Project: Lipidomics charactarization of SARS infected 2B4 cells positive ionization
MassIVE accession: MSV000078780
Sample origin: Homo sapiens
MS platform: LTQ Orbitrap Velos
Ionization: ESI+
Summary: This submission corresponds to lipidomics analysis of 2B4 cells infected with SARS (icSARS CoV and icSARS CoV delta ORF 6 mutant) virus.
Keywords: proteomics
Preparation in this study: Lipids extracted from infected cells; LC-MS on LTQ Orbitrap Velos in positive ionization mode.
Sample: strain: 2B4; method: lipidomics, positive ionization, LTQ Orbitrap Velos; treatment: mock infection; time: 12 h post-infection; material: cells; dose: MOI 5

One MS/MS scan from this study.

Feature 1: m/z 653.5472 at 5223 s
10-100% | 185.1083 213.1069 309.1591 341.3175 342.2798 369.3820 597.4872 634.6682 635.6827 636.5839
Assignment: Ion formula probably C43H73O4+. A better scan would help confirm this.
